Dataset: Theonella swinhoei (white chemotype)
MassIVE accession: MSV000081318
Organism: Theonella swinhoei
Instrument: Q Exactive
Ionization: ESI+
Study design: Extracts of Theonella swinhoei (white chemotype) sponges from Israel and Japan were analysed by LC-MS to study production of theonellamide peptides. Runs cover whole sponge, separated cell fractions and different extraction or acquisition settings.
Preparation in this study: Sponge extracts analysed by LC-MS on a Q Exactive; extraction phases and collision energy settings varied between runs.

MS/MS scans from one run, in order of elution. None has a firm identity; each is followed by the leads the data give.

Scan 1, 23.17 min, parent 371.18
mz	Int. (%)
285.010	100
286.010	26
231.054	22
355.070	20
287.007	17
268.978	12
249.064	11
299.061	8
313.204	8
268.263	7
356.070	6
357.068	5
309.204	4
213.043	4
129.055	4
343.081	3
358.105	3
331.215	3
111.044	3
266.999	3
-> Reads as siloxane background ion. (p = 0.95)

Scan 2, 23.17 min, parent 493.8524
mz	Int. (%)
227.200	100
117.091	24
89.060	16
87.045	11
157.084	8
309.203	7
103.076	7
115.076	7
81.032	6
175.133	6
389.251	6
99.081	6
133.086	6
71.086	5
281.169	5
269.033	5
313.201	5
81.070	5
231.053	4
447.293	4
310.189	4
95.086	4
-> Fragments with one fitting formula: 117.091 C6H13O2+, 115.076 C6H11O2+, 103.076 C5H11O2+, 99.081 C6H11O+, 89.060 C4H9O2+, 87.045 C4H7O2+, 71.086 C5H11+. Often a marker: 89.060 (polyethylene glycol unit); isomers are possible.

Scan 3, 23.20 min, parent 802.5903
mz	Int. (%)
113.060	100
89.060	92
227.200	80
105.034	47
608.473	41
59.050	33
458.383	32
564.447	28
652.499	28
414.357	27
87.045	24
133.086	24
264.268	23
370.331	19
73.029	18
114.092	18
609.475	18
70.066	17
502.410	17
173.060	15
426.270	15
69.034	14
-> Fragments with one fitting formula: 133.086 C6H13O3+, 114.092 C6H12NO+, 113.060 C6H9O2+, 89.060 C4H9O2+, 87.045 C4H7O2+, 73.029 C3H5O2+, 70.066 C4H8N+, 69.034 C4H5O+, 59.050 C3H7O+. Often a marker: 133.086 (polyethylene glycol unit), 89.060 (polyethylene glycol unit), 70.066 (proline immonium); isomers are possible.

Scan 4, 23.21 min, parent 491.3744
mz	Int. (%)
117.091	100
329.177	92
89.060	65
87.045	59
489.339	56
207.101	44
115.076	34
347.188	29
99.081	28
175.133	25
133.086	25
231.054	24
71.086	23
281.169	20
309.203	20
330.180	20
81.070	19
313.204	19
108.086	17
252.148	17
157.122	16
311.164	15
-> Fragments with one fitting formula: 117.091 C6H13O2+, 115.076 C6H11O2+, 99.081 C6H11O+, 89.060 C4H9O2+, 87.045 C4H7O2+, 81.070 C6H9+, 71.086 C5H11+. Often a marker: 89.060 (polyethylene glycol unit); isomers are possible.

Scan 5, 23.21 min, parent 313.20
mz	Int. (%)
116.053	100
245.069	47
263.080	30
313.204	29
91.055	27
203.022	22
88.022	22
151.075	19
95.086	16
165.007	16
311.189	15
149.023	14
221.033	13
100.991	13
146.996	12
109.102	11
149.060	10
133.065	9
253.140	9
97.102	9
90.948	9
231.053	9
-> Fragments with one fitting formula: 109.102 C8H13+, 97.102 C7H13+, 95.086 C7H11+, 91.055 C7H7+. Often a marker: 91.055 (benzyl or tropylium); isomers are possible.

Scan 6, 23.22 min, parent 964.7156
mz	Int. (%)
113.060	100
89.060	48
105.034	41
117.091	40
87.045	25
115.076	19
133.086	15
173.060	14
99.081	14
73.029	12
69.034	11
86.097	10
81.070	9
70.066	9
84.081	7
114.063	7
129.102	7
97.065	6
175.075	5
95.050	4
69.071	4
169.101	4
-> Fragments with one fitting formula: 129.102 C6H13N2O+, 117.091 C6H13O2+, 115.076 C6H11O2+, 113.060 C6H9O2+, 99.081 C6H11O+, 97.065 C6H9O+, 89.060 C4H9O2+, 87.045 C4H7O2+, 86.097 C5H12N+, 84.081 C5H10N+, 81.070 C6H9+, 73.029 C3H5O2+, 70.066 C4H8N+, 69.034 C4H5O+. Often a marker: 89.060 (polyethylene glycol unit); isomers are possible.

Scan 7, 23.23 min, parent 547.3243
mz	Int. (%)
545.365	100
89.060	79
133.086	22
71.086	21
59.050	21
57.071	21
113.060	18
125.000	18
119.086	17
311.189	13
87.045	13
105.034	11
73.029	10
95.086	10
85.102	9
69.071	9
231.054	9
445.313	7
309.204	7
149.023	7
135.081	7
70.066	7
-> Fragments with one fitting formula: 135.081 C9H11O+, 119.086 C9H11+, 113.060 C6H9O2+, 95.086 C7H11+, 89.060 C4H9O2+, 87.045 C4H7O2+, 85.102 C6H13+, 73.029 C3H5O2+, 71.086 C5H11+, 70.066 C4H8N+, 69.071 C5H9+, 59.050 C3H7O+, 57.071 C4H9+. Often a marker: 89.060 (polyethylene glycol unit); isomers are possible.

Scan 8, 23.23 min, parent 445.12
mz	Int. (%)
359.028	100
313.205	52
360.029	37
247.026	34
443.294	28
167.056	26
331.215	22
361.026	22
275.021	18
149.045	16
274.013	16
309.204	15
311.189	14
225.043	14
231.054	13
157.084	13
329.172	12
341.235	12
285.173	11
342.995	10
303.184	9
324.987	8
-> Reads as siloxane background ion. This scan alone may not settle the call. (p = 0.93)

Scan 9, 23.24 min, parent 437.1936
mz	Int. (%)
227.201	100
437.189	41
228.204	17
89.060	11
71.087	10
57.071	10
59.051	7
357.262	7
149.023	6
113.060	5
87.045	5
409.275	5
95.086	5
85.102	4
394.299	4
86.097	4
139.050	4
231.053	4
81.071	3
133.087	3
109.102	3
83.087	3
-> Fragments with one fitting formula: 113.060 C6H9O2+, 89.060 C4H9O2+, 87.045 C4H7O2+.

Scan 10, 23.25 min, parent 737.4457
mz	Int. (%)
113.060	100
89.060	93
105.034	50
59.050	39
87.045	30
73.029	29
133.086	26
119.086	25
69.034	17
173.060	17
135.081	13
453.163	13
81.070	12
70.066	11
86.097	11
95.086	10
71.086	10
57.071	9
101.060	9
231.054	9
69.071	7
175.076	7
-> Fragments with one fitting formula: 135.081 C9H11O+, 133.086 C6H13O3+, 119.086 C9H11+, 113.060 C6H9O2+, 101.060 C5H9O2+, 95.086 C7H11+, 89.060 C4H9O2+, 87.045 C4H7O2+, 86.097 C5H12N+, 81.070 C6H9+, 73.029 C3H5O2+, 71.086 C5H11+, 70.066 C4H8N+, 69.071 C5H9+, 69.034 C4H5O+, 59.050 C3H7O+, 57.071 C4H9+. Often a marker: 133.086 (polyethylene glycol unit), 89.060 (polyethylene glycol unit); isomers are possible.

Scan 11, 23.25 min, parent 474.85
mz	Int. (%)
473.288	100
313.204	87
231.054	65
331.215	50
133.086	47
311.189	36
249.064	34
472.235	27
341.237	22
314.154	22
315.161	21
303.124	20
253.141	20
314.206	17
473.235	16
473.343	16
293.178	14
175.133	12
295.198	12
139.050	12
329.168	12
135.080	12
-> Fragments with one fitting formula: 139.050 C6H7N2O2+, 133.086 C6H13O3+. Often a marker: 133.086 (polyethylene glycol unit); isomers are possible.

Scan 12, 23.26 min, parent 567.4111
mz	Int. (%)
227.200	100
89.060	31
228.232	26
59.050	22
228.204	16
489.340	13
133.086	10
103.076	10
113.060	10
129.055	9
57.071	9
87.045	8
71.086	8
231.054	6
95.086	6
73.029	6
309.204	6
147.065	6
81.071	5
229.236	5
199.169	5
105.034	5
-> Fragments with one fitting formula: 133.086 C6H13O3+, 129.055 C6H9O3+, 113.060 C6H9O2+, 103.076 C5H11O2+, 95.086 C7H11+, 89.060 C4H9O2+, 87.045 C4H7O2+, 81.071 C6H9+, 73.029 C3H5O2+, 71.086 C5H11+, 59.050 C3H7O+, 57.071 C4H9+. Often a marker: 89.060 (polyethylene glycol unit); isomers are possible.

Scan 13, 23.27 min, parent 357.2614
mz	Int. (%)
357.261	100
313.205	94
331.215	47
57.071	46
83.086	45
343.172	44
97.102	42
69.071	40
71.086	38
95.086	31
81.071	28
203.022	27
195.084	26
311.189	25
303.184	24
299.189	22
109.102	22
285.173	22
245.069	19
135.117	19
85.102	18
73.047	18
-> Fragments with one fitting formula: 135.117 C10H15+, 109.102 C8H13+, 97.102 C7H13+, 95.086 C7H11+, 85.102 C6H13+, 83.086 C6H11+, 81.071 C6H9+, 71.086 C5H11+, 69.071 C5H9+, 57.071 C4H9+.

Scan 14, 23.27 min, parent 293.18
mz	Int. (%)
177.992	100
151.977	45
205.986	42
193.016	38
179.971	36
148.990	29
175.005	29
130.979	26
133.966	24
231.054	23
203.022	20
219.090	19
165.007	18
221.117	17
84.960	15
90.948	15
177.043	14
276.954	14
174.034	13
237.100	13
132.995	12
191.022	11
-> No annotation.

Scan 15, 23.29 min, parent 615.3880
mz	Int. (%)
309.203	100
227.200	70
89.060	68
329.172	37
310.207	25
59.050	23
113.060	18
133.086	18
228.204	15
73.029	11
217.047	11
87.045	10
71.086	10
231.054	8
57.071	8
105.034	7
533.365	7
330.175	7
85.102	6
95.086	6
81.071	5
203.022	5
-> Fragments with one fitting formula: 133.086 C6H13O3+, 113.060 C6H9O2+, 95.086 C7H11+, 89.060 C4H9O2+, 87.045 C4H7O2+, 85.102 C6H13+, 81.071 C6H9+, 73.029 C3H5O2+, 71.086 C5H11+, 59.050 C3H7O+, 57.071 C4H9+. Often a marker: 133.086 (polyethylene glycol unit), 89.060 (polyethylene glycol unit); isomers are possible.

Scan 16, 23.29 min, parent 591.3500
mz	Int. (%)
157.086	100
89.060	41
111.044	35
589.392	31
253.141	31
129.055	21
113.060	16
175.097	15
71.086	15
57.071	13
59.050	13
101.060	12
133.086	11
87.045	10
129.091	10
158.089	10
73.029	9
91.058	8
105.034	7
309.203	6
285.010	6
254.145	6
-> Fragments with one fitting formula: 133.086 C6H13O3+, 129.091 C7H13O2+, 129.055 C6H9O3+, 113.060 C6H9O2+, 111.044 C6H7O2+, 101.060 C5H9O2+, 89.060 C4H9O2+, 87.045 C4H7O2+, 73.029 C3H5O2+, 71.086 C5H11+, 59.050 C3H7O+. Often a marker: 89.060 (polyethylene glycol unit); isomers are possible.

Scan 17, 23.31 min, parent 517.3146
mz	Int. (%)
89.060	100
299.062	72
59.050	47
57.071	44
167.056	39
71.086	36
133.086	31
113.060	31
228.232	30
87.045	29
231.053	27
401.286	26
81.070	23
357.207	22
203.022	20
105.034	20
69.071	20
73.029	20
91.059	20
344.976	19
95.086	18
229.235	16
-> Fragments with one fitting formula: 133.086 C6H13O3+, 113.060 C6H9O2+, 95.086 C7H11+, 89.060 C4H9O2+, 87.045 C4H7O2+, 81.070 C6H9+, 73.029 C3H5O2+, 71.086 C5H11+, 69.071 C5H9+, 59.050 C3H7O+, 57.071 C4H9+. Often a marker: 133.086 (polyethylene glycol unit), 89.060 (polyethylene glycol unit); isomers are possible.

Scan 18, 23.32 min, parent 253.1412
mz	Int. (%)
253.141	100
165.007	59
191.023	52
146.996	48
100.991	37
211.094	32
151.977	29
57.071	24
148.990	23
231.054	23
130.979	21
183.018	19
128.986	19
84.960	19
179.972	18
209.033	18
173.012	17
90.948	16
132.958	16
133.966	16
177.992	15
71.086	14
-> Fragments with one fitting formula: 71.086 C5H11+, 57.071 C4H9+.

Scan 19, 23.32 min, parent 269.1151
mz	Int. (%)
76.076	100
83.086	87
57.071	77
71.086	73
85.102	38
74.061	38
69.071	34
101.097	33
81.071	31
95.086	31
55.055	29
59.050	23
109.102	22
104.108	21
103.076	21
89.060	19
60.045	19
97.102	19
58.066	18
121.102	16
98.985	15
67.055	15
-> Fragments with one fitting formula: 121.102 C9H13+, 109.102 C8H13+, 104.108 C5H14NO+, 103.076 C5H11O2+, 101.097 C6H13O+, 97.102 C7H13+, 95.086 C7H11+, 89.060 C4H9O2+, 85.102 C6H13+, 83.086 C6H11+, 81.071 C6H9+, 76.076 C3H10NO+, 74.061 C3H8NO+, 71.086 C5H11+, 69.071 C5H9+, 67.055 C5H7+, 60.045 C2H6NO+, 59.050 C3H7O+. Often a marker: 104.108 (choline), 89.060 (polyethylene glycol unit); isomers are possible.

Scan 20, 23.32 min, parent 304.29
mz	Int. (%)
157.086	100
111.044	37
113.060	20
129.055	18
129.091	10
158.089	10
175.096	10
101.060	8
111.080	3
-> Fragments with one fitting formula: 101.060 C5H9O2+.

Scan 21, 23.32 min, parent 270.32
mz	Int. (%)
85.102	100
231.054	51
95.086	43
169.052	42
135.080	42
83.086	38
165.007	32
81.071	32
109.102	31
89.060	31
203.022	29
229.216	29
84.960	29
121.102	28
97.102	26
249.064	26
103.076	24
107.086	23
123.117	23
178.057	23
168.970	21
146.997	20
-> Not annotated.

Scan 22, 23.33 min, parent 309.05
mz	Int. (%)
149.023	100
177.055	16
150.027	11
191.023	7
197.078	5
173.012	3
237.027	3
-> Unknown.
